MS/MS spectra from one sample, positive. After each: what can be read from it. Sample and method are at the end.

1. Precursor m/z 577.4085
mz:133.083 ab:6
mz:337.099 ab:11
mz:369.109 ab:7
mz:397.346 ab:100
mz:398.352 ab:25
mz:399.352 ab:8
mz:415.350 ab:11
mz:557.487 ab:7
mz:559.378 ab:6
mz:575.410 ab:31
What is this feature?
Neutral losses: C6H10O5 to 415.350, C6H12O6 to 397.346. Ion formula probably C34H57O7+. Estimated probability 0.66. Retention time: 307 s.
Chance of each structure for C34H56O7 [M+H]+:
- 15% CC1CCC2(CC3CC4C5CCC6CC(OC7OC(CO)C(O)C(O)C7O)CCC6(C)C5CCC4(C)C3C2C)OC1
- 15% CC(C)C(C)CCC(C)C1CCC2C3CC=C4CC(OC5OC(CO)C(O)C(O)C5O)CCC4(C)C3C(=O)CC12C
- 70% other

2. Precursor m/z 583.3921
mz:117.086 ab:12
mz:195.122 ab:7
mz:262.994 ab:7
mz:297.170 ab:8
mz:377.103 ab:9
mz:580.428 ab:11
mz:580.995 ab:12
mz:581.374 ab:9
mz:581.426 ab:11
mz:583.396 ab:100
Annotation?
Ion formula probably C34H56NaO6+. Another ion of the same compound would help confirm this. Retention time: 317 s.

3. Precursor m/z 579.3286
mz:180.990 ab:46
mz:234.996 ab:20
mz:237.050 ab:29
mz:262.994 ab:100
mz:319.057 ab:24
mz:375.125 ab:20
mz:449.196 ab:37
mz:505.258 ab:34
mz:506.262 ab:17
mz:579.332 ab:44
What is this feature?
Peaks explained: 505.258 C24H42O9P+, 237.050 C8H14O6P+, 180.990 C4H6O6P+. Ion formula probably C28H52O10P+. Estimated probability 0.67. Retention time: 317 s.

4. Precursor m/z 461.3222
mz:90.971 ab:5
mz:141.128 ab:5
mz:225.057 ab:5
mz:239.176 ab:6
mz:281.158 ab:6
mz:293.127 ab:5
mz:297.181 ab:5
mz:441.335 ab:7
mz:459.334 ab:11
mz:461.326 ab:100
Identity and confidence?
Ion formula probably C28H45O5+. This scan alone may not settle the call. Retention time: 316 s.

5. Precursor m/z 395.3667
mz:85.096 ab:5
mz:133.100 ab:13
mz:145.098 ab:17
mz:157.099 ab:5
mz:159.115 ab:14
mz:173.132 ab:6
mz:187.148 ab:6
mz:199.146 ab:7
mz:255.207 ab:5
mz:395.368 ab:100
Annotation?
Ion formula probably C29H47+. This scan alone may not settle the call. Estimated probability 0.80. Retention time: 308 s.

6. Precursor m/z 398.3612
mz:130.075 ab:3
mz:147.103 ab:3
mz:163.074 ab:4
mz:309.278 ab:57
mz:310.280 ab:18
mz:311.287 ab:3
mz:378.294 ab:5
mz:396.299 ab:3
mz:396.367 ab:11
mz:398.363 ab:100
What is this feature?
Ion formula probably C24H48NO3+. This scan alone may not settle the call. Estimated probability 0.72. Retention time: 311 s.

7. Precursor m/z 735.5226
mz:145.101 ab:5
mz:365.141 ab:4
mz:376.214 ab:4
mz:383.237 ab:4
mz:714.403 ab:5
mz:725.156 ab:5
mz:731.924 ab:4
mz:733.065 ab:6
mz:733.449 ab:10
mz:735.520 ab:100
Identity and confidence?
Ion formula probably C37H76NaO12+. Another ion of the same compound would help confirm this. Retention time: 307 s.

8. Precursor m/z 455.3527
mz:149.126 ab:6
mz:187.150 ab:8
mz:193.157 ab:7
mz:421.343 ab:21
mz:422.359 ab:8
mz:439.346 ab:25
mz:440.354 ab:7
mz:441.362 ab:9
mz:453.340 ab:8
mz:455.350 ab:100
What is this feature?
Ion formula probably C30H47O3+. Retention time: 317 s.

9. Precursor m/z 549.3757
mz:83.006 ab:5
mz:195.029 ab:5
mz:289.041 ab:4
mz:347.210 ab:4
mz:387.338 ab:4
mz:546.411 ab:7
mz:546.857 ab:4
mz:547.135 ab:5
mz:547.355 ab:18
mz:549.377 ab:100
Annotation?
Ion formula probably C32H53O7+. This scan alone may not settle the call. Retention time: 315 s.

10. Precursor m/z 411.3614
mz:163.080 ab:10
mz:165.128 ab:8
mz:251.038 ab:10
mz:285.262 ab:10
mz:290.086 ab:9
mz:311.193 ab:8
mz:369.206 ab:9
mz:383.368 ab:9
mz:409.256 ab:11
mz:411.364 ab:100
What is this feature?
Neutral losses: CO to 383.368. Ion formula probably C29H47O+. This scan alone may not settle the call. Retention time: 315 s.

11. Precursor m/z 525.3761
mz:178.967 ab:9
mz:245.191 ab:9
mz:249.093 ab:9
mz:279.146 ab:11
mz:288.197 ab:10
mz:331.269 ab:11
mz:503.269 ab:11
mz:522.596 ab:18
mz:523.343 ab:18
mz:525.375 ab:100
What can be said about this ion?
Ion formula probably C28H54NaO7+. This scan alone may not settle the call. Retention time: 321 s.

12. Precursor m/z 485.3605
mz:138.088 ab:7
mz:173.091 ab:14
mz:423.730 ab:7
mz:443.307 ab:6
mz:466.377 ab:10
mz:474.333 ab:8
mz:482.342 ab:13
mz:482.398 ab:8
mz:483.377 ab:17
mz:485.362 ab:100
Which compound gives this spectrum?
Ion formula probably C29H50NaO4+. Another ion of the same compound would help confirm this. Retention time: 322 s.

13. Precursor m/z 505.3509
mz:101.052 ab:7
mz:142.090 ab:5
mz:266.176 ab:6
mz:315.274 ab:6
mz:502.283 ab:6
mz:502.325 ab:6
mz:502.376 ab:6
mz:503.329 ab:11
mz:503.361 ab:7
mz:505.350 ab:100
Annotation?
Ion formula probably C28H50NaO6+. Another ion of the same compound would help confirm this. Retention time: 316 s.

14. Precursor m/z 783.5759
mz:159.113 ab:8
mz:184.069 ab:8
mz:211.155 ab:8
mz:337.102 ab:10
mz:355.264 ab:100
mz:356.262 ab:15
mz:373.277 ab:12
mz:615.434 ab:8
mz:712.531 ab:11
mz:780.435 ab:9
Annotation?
[M+H]+ of C48H78O8; a weak lead is CC(CCC(=O)O)C1CCC2C3C(O)CC4CC(OC(=O)CCC(C)C5CCC6C7C(O)CC8CC(O)CCC8(C)C7CC(O)C56C)CCC4(C)C3CCC12C or something close to it. This scan alone may not settle the call. Estimated probability 0.51. Retention time: 320 s.
Chance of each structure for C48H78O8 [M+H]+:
- 31% CC(CCC(=O)O)C1CCC2C3C(O)CC4CC(OC(=O)CCC(C)C5CCC6C7C(O)CC8CC(O)CCC8(C)C7CC(O)C56C)CCC4(C)C3CCC12C
- 8% CC(CCC(=O)OC1CCC2(C)C(C1)CC(O)C1C2CC(O)C2(C)C(C(C)CCC(=O)O)CCC12)C1CCC2C3CCC4CC(O)CCC4(C)C3CC(O)C12C
- 5% CC(CCC(=O)OC1CCC2(C)C(C1)CC(O)C1C2CC(O)C2(C)C(C(C)CCC(=O)O)CCC12)C1CCC2C3C(O)CC4CC(O)CCC4(C)C3CCC12C
- 56% other

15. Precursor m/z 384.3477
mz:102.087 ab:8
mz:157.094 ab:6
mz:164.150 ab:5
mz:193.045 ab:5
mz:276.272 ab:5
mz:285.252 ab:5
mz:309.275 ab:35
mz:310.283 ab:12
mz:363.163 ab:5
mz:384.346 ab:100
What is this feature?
Ion formula probably C23H46NO3+. Retention time: 306 s.

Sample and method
Source: Homo sapiens
MS platform: maXis
Sample: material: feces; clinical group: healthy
Dataset: DrugMetabolism
